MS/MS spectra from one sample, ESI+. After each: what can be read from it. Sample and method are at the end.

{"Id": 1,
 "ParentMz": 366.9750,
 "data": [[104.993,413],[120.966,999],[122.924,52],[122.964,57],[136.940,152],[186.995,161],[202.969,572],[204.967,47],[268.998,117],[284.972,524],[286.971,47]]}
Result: Reads as salt cluster ion (C6H12O10PNa4+). (p = 0.93). Retention time: 18.2 min. Collision energy 20.

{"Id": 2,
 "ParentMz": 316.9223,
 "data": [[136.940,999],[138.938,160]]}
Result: Reads as salt cluster ion (C4H9O8PNaK2+). (p = 0.96). Retention time: 18.2 min. Collision energy 20.

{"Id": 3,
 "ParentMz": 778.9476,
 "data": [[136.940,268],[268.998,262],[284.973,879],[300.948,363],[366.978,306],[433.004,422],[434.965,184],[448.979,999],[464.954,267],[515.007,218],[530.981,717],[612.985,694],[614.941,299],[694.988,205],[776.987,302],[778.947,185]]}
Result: Reads as salt cluster ion (C15H25O20PNa8K+). (p = 0.89). Retention time: 18.2 min. Collision energy 20.

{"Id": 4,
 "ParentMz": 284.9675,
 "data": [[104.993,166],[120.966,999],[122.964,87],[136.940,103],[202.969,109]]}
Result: Likely inorganic or metal-containing ion. (p = 0.80). Retention time: 18.2 min. Collision energy 20.

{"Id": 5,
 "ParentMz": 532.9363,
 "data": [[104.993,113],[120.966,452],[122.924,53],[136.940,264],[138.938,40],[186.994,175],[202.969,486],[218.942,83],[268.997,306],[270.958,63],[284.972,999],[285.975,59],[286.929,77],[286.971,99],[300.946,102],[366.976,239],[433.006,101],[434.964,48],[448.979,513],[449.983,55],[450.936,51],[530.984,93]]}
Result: Likely inorganic or metal-containing ion. (p = 0.80). Retention time: 18.2 min. Collision energy 20.

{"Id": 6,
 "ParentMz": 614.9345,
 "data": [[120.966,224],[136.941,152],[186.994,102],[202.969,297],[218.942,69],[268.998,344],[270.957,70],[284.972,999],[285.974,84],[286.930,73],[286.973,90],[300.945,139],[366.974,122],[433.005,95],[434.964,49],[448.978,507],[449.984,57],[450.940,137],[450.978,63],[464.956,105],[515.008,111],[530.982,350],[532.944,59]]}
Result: Likely inorganic or metal-containing ion. (p = 0.80). Retention time: 18.2 min. Collision energy 20.

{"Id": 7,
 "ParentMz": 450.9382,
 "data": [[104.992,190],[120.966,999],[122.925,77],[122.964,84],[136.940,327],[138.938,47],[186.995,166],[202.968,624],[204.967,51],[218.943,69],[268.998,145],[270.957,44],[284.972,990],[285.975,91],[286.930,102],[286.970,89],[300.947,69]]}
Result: Likely inorganic or metal-containing ion. (p = 0.80). Retention time: 18.2 min. Collision energy 20.

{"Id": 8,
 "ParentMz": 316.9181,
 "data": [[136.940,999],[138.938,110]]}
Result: Reads as salt cluster ion (C4H9O8PNaK2+). (p = 0.96). Retention time: 18.2 min. Collision energy 20.

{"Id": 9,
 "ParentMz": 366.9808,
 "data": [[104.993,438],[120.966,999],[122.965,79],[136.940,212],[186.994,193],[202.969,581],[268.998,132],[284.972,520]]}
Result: Likely inorganic or metal-containing ion. (p = 0.80). Retention time: 18.2 min. Collision energy 20.

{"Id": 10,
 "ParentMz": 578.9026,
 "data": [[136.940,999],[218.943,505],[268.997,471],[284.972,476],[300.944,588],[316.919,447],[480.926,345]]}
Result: Likely inorganic or metal-containing ion. (p = 0.80). Retention time: 18.2 min. Collision energy 20.

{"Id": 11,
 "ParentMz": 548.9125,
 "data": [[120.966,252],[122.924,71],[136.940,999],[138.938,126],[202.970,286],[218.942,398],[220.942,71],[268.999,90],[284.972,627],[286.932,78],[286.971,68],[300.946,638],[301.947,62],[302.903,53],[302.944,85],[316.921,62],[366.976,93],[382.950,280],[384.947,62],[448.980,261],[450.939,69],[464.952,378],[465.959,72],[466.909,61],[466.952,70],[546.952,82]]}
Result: Likely inorganic or metal-containing ion. (p = 0.80). Retention time: 18.2 min. Collision energy 20.

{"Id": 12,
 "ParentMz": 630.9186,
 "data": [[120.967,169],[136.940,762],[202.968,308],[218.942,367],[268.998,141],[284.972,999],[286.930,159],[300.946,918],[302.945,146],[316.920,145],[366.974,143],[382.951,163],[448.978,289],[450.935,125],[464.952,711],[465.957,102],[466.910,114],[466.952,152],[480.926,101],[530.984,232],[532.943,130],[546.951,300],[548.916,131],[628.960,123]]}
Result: Likely inorganic or metal-containing ion. (p = 0.80). Retention time: 18.2 min. Collision energy 20.

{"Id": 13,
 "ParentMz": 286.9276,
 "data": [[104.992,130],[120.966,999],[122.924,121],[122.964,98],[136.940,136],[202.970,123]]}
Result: Likely inorganic or metal-containing ion. (p = 0.80). Retention time: 18.3 min. Collision energy 20.

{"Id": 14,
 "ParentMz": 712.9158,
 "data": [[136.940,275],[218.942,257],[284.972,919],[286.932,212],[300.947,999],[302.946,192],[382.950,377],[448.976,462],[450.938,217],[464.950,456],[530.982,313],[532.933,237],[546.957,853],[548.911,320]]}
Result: Reads as salt cluster ion (C13H22O18PNa6K2+). (p = 0.89). Retention time: 18.3 min. Collision energy 20.

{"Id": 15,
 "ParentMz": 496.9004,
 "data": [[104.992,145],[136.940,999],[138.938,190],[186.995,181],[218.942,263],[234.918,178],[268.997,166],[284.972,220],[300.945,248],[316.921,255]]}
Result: Likely inorganic or metal-containing ion. (p = 0.80). Retention time: 18.3 min. Collision energy 20.

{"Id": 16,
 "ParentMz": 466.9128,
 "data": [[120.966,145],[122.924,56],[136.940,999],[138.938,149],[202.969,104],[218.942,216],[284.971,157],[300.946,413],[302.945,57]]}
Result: Likely inorganic or metal-containing ion. (p = 0.80). Retention time: 18.3 min. Collision energy 20.

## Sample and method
Organism: Homo sapiens
MS platform: Bruker Impact II QqTOF
Preparation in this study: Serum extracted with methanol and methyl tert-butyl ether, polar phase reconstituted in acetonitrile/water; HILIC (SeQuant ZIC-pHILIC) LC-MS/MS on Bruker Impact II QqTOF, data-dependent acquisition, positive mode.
Clinical group: compensated NAFLD-related cirrhosis
Method: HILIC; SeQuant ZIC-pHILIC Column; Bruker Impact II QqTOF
Material: serum
Sample: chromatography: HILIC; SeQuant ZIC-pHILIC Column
Dataset: Cirrhosis-related metabolomics study
